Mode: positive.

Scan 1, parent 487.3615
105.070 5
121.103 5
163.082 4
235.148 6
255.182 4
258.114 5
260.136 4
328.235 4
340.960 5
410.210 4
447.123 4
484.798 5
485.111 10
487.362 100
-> Tentative composition C25H52NaO7+. Another ion of the same compound would help confirm this. Retention 6.5 min.

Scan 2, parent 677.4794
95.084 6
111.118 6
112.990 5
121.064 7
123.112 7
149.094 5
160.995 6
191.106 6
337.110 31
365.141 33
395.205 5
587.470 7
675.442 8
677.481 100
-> Low-mass fragments fit 111.118 C8H15+. No formula scored well. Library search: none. Retention 6.6 min.

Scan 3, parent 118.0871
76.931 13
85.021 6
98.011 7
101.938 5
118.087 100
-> Tentative composition C5H12NO2+. Retention 6.6 min.

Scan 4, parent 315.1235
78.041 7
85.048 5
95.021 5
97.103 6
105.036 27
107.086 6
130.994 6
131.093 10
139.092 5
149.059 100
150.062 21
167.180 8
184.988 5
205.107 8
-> Composition C18H19O5+; not identified further. This scan alone may not settle the call. Retention 6.7 min.

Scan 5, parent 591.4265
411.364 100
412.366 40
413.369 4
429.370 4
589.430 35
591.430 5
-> Likely formula C35H58O7 ([M+H]+, ion C35H59O7+). This scan alone may not settle the call. Confidence 0.78. Retention 6.7 min.
Possible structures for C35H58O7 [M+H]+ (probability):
- 0.11 CCC(CCC(C)C1CCC2C3C(=O)C=C4CC(OC5OC(CO)C(O)C(O)C5O)CCC4(C)C3CCC12C)C(C)C
- 0.89 not listed
Peak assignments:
- 411.364: C29H47O+
- 591.430: C35H59O7+ (precursor)

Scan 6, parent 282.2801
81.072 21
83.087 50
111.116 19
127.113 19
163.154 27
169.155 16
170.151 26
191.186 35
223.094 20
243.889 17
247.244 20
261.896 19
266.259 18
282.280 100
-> Tentative composition C18H36NO+. Some main peaks are unassigned, so the spectrum may be mixed. Retention 6.8 min.

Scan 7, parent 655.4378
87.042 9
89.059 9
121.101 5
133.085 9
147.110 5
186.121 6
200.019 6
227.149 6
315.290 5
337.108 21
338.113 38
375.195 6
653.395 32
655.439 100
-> Low-mass fragments fit 121.101 C9H13+. No formula scored well. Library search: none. Retention 6.8 min.

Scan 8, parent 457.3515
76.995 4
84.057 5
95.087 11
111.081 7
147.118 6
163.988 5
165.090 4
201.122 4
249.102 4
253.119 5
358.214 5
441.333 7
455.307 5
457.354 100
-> Low-mass fragments fit 147.118 C11H15+, 111.081 C7H11O+. No formula scored well. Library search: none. Retention 6.9 min.

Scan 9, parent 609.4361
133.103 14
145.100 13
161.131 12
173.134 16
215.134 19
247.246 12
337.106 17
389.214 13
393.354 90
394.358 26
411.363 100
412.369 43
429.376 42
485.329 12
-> Tentative composition C35H61O8+. Retention 6.9 min.

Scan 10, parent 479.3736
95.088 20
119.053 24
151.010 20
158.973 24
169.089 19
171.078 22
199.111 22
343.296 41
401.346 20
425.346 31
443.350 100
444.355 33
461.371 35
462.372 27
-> Tentative composition C29H51O5+. This scan alone may not settle the call. Some main peaks are unassigned, so the spectrum may be mixed. Retention 7.0 min.

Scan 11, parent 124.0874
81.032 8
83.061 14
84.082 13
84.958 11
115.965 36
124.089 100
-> Composition C6H10N3+; not identified further. Retention 7.1 min.

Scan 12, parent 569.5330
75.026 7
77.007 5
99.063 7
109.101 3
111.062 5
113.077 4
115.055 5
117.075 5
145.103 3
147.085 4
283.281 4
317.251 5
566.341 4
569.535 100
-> Low-mass fragments fit 145.103 C11H13+, 115.055 C9H7+, 109.101 C8H13+. No formula scored well. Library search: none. Retention 7.2 min.

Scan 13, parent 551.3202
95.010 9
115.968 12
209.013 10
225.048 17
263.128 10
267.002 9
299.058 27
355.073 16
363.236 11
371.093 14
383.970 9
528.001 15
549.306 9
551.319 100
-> No formula scored well. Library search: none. Retention 7.3 min.

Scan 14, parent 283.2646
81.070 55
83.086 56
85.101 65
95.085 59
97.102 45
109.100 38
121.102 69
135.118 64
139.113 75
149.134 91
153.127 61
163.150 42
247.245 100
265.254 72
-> Composition C18H35O2+; not identified further. Possibly formed in the source. Confidence 1.00. Retention 7.3 min.
Peak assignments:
- 81.070: C6H9+
- 83.086: C6H11+
- 85.101: C6H13+
- 95.085: C7H11+
- 97.102: C7H13+
- 121.102: C9H13+
- 139.113: C9H15O+
- 149.134: C11H17+
- 265.254: C18H33O+

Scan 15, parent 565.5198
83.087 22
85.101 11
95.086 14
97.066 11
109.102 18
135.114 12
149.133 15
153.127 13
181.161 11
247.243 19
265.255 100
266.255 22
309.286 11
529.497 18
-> Tentative composition C36H69O4+. Confidence 0.87. Retention 7.3 min.
Peak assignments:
- 83.087: C6H11+
- 85.101: C6H13+
- 95.086: C7H11+
- 97.066: C6H9O+
- 109.102: C8H13+
- 149.133: C11H17+
- 247.243: C18H31+
- 265.255: C18H33O+
- 529.497: C36H65O2+

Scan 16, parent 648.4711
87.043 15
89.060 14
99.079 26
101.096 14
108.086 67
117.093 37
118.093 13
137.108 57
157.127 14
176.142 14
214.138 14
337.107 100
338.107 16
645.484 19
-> Low-mass fragments fit 137.108 C8H13N2+, 89.060 C4H9O2+. No formula scored well. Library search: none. Retention 7.7 min.

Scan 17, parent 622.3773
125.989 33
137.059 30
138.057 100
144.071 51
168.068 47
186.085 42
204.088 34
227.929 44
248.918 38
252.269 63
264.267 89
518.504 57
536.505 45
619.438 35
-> No formula scored well. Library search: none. Retention 7.7 min.

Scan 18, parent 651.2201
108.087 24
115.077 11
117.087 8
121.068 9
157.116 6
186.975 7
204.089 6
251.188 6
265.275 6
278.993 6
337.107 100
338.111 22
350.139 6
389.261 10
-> Tentative composition C36H36NaO10+. This scan alone may not settle the call. Confidence 0.80. Retention 7.7 min.

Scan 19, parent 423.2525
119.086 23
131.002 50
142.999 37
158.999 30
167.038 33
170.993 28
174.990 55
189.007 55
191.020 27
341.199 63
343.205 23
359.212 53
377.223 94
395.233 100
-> Low-mass fragments fit 142.999 C5H3O5+, 119.086 C9H11+. No formula scored well. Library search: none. Retention 7.9 min.

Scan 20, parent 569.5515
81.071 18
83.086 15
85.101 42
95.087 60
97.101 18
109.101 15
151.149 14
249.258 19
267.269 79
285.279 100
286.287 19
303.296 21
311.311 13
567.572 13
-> Tentative composition C36H73O4+. Confidence 0.83. Retention 7.9 min.
Peak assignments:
- 81.071: C6H9+
- 83.086: C6H11+
- 85.101: C6H13+
- 95.087: C7H11+
- 97.101: C7H13+
- 109.101: C8H13+
- 151.149: C11H19+
- 249.258: C18H33+
- 267.269: C18H35O+
- 285.279: C18H37O2+

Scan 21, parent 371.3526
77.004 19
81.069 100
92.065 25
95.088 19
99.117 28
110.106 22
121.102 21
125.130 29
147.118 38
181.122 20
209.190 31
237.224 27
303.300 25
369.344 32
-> Composition C23H47O3+; not identified further. This scan alone may not settle the call. Some main peaks are unassigned, so the spectrum may be mixed. Retention 8.2 min.

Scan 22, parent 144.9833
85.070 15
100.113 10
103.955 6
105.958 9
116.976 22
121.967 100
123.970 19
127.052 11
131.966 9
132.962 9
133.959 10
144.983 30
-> Tentative composition C5H2N2NaS+. Some main peaks are unassigned, so the spectrum may be mixed. Retention 8.3 min.

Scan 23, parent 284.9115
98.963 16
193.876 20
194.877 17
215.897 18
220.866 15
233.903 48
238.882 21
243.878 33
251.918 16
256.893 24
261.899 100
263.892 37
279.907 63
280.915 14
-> Reads as inorganic or metal-containing ion. Confidence 0.65. Retention 8.5 min.

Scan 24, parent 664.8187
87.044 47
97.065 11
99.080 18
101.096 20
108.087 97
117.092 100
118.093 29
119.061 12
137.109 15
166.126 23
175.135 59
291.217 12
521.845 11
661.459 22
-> Low-mass fragments fit 137.109 C8H13N2+, 119.061 C7H7N2+, 117.092 C6H13O2+, 87.044 C4H7O2+. No formula scored well. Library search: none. Retention 8.5 min.

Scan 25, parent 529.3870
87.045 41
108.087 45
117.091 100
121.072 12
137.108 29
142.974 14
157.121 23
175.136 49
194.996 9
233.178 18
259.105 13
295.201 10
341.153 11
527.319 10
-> Low-mass fragments fit 137.108 C8H13N2+, 87.045 C4H7O2+. No formula scored well. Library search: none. Retention 8.7 min.

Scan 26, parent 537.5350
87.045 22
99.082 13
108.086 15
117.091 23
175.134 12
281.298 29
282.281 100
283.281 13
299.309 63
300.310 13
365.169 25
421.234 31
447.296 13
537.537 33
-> Tentative composition C34H69N2O2+. Confidence 0.58. Retention 8.7 min.
Possible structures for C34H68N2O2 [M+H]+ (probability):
- 0.38 N-[2-(hexadecanoylamino)ethyl]hexadecanamide, CCCCCCCCCCCCCCCC(=O)NCCNC(=O)CCCCCCCCCCCCCCC
- 0.62 not listed
Peak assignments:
- 87.045: C4H7O2+
- 99.082: C6H11O+
- 117.091: C6H13O2+
- 281.298: C18H37N2+
- 282.281: C18H36NO+
- 299.309: C18H39N2O+
- 537.537: C34H69N2O2+ (precursor)

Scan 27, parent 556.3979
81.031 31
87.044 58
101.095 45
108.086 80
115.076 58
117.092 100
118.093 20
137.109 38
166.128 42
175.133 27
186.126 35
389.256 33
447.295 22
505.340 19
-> Low-mass fragments fit 117.092 C6H13O2+, 87.044 C4H7O2+. No formula scored well. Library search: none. Retention 8.9 min.

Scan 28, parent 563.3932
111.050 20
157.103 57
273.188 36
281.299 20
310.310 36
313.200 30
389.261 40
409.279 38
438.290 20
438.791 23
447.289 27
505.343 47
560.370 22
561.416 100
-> No formula scored well. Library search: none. Retention 8.9 min.

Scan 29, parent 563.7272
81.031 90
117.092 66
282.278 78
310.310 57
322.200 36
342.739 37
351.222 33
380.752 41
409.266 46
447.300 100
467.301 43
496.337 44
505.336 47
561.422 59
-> Low-mass fragments fit 117.092 C6H13O2+. No formula scored well. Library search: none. Retention 8.9 min.

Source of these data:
Organism or sample type: Homo sapiens
Instrument: maXis
Material: stool
Extract: 90% ethanol
Cesarean delivery: No
Clinical group: rotavirus vaccine non-responder
Treatment: antibiotic use: <1 week
Dataset: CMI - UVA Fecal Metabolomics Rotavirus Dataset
